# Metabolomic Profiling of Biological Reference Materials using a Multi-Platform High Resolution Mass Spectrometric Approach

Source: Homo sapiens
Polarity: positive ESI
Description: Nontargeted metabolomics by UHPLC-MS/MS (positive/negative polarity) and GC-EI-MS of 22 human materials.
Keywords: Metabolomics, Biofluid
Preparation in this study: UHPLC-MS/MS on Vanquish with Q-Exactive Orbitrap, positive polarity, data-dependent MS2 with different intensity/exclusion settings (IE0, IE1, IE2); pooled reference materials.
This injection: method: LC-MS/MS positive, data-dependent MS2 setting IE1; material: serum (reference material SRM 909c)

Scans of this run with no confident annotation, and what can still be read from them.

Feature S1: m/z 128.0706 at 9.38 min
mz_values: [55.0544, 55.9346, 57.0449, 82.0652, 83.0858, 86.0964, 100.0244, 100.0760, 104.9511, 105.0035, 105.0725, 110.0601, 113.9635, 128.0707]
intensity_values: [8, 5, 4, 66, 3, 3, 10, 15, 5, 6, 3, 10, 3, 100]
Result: The ion is C6H10NO2+. This scan alone may not settle the call. Confidence 0.97.
Fragment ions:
  128.0707 precursor
  110.0601 C6H8NO+ (H2O lost)
  100.0760 C5H10NO+ (CO lost)
  82.0652 C5H8N+ (CH2O2 lost)
  55.0544 C4H7+ (C2H3NO2 lost)

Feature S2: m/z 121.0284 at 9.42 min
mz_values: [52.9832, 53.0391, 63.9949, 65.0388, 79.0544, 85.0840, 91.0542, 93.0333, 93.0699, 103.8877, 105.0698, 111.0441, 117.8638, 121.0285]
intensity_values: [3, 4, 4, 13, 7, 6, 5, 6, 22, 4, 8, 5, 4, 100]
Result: The ion is C7H5O2+.

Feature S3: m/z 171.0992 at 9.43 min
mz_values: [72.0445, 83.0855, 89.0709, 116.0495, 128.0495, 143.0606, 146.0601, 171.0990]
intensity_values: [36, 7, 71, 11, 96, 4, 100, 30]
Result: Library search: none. No formula scored well.

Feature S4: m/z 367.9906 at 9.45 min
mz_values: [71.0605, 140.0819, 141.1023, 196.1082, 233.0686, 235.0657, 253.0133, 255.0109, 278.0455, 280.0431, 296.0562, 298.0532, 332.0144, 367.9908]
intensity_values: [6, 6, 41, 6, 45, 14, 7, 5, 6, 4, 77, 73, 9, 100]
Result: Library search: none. No formula scored well. Precursor loses HCl to 332.0144. Fragments with one fitting formula: 141.1023 C7H13N2O+, 140.0819 C6H10N3O+, 71.0605 C3H7N2+.

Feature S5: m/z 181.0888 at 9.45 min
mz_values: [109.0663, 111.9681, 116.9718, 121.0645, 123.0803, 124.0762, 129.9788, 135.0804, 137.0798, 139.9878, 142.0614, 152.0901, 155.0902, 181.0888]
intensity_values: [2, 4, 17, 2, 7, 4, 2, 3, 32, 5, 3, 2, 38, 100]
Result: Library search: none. No formula scored well.

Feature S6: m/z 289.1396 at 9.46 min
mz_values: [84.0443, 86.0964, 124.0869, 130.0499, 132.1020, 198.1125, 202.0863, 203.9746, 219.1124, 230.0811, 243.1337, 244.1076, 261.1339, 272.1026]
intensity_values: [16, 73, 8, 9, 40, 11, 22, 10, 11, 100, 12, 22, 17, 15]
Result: Ion C12H21N2O6+, likely [M+H]+ of C12H20N2O6; structure open.

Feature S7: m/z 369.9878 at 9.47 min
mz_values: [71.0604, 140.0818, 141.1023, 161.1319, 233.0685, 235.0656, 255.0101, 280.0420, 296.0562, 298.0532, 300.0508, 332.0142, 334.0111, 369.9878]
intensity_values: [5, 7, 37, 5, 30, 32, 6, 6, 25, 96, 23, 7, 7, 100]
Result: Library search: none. No formula scored well. Fragments with one fitting formula: 161.1319 C12H17+, 141.1023 C7H13N2O+, 140.0818 C6H10N3O+, 71.0604 C3H7N2+.

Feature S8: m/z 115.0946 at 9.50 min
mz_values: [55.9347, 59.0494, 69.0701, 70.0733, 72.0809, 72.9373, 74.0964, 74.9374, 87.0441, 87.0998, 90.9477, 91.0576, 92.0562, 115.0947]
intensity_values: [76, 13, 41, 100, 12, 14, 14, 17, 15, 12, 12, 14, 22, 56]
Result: The ion is C6H12NO+. What was isolated is the M+1 isotope of that ion.

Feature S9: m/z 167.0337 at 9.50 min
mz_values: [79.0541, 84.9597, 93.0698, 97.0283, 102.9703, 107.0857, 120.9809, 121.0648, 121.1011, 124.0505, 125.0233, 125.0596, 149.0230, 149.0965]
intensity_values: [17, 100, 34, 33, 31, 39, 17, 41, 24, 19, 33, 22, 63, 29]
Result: Ion C8H7O4+, likely [M+H]+ of C8H6O4; structure open.

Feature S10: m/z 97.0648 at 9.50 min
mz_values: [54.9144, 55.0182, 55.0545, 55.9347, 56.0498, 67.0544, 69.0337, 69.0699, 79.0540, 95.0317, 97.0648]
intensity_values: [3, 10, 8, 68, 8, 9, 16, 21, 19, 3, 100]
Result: Ion C6H9O+, likely [M+H]+ of C6H8O; structure open. Confidence 0.84.
Possible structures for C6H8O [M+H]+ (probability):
  35% 2-cyclohexen-1-one, O=C1C=CCCC1
  65% none of these
Fragment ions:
  97.0648 precursor
  79.0540 C6H7+ (H2O lost)
  69.0699 C5H9+ (CO lost)
  69.0337 C4H5O+ (C2H4 lost)
  67.0544 C5H7+ (CH2O lost)
  55.0545 C4H7+ (C2H2O lost)
  55.0182 C3H3O+ (C3H6 lost)

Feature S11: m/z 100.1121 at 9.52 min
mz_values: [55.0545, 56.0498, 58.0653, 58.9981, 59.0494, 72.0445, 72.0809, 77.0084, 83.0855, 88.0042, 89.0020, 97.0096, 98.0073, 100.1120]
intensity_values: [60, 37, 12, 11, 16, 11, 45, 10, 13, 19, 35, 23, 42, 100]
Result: Tentatively Cyclohexylamine, NC1CCCCC1 (C6H13N, [M+H]+).

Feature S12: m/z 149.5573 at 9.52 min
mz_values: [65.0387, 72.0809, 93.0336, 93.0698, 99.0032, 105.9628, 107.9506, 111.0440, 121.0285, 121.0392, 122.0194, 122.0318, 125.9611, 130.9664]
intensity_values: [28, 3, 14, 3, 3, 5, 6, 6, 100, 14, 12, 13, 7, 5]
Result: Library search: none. No formula scored well.

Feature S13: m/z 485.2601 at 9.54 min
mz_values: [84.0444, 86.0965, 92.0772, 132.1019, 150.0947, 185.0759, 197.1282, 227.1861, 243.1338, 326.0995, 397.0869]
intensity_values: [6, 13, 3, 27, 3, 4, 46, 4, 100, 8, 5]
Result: Ion formula probably C22H37N4O8+. Class: Carboxylic acids and derivatives. Confidence 0.90.
Fragment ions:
  243.1338 C11H19N2O4+
  197.1282 C10H17N2O2+
  132.1019 C6H14NO2+
  86.0965 C5H12N+
  84.0444 C4H6NO+

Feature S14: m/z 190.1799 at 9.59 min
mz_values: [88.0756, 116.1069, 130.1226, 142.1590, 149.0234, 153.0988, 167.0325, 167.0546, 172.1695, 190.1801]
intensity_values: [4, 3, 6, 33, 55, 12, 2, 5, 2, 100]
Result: Ion C10H24NO2+, likely [M+H]+ of C10H23NO2; structure open.

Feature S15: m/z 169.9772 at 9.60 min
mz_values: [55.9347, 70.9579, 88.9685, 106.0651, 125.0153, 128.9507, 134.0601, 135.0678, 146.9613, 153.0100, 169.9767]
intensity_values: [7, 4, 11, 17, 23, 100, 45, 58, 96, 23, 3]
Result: Reads as inorganic or metal-containing ion. This scan alone may not settle the call. Confidence 0.78.

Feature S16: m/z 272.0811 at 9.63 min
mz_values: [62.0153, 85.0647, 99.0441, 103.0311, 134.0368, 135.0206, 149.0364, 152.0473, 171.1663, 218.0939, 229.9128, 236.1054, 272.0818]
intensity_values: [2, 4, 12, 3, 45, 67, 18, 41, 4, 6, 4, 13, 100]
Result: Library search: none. No formula scored well. Precursor loses HCl to 236.1054. Fragments with one fitting formula: 99.0441 C5H7O2+, 85.0647 C5H9O+.

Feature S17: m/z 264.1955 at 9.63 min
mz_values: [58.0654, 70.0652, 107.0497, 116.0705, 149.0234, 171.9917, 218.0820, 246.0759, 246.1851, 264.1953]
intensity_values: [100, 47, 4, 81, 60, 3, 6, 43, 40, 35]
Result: Tentatively Tramadol, COc1cccc(C2(O)CCCCC2CN(C)C)c1 (C16H25NO2, [M+H]+). Confidence 0.55.
Possible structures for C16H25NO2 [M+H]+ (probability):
  55% Tramadol, COc1cccc(C2(O)CCCCC2CN(C)C)c1
  7% Desvenlafaxine, CN(C)CC(c1ccc(O)cc1)C1(O)CCCCC1
  38% none of these
Fragment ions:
  264.1953 precursor
  246.1851 C16H24NO+ (H2O lost)
  116.0705 C5H10NO2+
  70.0652 C4H8N+
  58.0654 C3H8N+

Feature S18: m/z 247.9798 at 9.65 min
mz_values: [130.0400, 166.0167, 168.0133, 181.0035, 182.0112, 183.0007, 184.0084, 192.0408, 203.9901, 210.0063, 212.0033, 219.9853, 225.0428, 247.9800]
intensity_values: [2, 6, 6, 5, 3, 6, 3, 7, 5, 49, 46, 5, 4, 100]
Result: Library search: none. No formula scored well. Precursor loses HCl to 212.0033, HPO3 to 168.0133.

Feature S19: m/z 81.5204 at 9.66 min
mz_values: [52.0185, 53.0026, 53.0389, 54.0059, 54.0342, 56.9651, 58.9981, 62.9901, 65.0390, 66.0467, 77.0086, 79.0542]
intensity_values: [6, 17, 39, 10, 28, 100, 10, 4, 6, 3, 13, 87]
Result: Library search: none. No formula scored well.

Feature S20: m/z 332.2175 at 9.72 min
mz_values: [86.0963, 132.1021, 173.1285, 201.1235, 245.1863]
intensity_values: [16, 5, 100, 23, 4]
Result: [M+H]+ of C15H29N3O5; a weak lead is Ser-Ile-Leu, CCC(C)C(NC(=O)C(N)CO)C(=O)NC(CC(C)C)C(=O)O or something close to it. Confidence 0.51.
Possible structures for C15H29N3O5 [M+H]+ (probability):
  16% Ser-Ile-Ile, CCC(C)C(NC(=O)C(NC(=O)C(N)CO)C(C)CC)C(=O)O
  10% Ser-Ile-Leu, CCC(C)C(NC(=O)C(N)CO)C(=O)NC(CC(C)C)C(=O)O
  4% Ser-Leu-Leu, CC(C)CC(NC(=O)C(CC(C)C)NC(=O)C(N)CO)C(=O)O
  4% Ser-Leu-Ile, CCC(C)C(NC(=O)C(CC(C)C)NC(=O)C(N)CO)C(=O)O
  66% none of these
Fragment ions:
  201.1235 C9H17N2O3+
  173.1285 C8H17N2O2+
  132.1021 C6H14NO2+
  86.0963 C5H12N+

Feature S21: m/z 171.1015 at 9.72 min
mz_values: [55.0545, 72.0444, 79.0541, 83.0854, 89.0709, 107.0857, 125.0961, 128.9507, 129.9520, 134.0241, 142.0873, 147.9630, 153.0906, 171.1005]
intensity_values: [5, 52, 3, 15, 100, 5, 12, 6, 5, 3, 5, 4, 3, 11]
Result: The ion is C9H15O3+.

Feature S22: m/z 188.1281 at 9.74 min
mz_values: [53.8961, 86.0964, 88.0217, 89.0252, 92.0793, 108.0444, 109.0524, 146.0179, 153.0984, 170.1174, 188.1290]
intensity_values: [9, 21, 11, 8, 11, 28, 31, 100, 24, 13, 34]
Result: Ion formula probably C9H18NO3+.

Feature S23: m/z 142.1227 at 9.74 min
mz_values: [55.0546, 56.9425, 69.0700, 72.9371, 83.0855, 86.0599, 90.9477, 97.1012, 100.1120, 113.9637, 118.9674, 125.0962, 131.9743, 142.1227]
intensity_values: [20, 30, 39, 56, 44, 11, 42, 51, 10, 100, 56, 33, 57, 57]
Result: Ion formula probably C8H16NO+. Some main peaks are unassigned, so the spectrum may be mixed.

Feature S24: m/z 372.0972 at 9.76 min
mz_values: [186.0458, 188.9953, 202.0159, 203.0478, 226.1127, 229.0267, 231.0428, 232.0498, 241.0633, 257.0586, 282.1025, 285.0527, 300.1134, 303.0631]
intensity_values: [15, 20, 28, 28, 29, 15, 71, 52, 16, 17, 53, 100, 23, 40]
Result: Reads as iron adduct ion (FeC14H24N2O6+). Confidence 0.63.

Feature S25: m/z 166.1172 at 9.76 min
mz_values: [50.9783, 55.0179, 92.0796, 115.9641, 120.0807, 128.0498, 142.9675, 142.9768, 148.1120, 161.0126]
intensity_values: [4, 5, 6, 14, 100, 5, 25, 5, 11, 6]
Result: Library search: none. No formula scored well.

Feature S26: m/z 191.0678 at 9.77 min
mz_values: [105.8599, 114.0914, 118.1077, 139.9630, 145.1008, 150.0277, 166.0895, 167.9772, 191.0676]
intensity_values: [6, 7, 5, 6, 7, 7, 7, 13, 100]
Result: Ion formula probably C9H12NaO3+. This ion alone may not settle the call.

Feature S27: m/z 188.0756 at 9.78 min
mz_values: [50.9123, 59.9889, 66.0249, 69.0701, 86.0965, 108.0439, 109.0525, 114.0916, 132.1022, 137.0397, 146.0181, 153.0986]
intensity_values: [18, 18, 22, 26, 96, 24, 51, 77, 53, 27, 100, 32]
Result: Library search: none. No formula scored well. Fragments with one fitting formula: 114.0916 C6H12NO+, 86.0965 C5H12N+, 69.0701 C5H9+. Often a marker: 86.0965 (leucine or isoleucine immonium); isomers are possible.

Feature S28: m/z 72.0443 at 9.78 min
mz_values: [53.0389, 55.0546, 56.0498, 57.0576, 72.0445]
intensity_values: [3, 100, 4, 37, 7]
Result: Ion formula probably C3H6NO+.

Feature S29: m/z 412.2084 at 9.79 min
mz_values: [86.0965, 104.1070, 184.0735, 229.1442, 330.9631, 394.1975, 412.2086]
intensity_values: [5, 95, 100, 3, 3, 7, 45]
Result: Tentatively the lipid LPC 9:1;O (C17H34NO8P, [M+H]+). Confidence 0.73.
Fragment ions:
  412.2086 precursor
  394.1975 C17H33NO7P+ (H2O lost)
  184.0735 C5H15NO4P+
  104.1070 C5H14NO+
  86.0965 C5H12N+
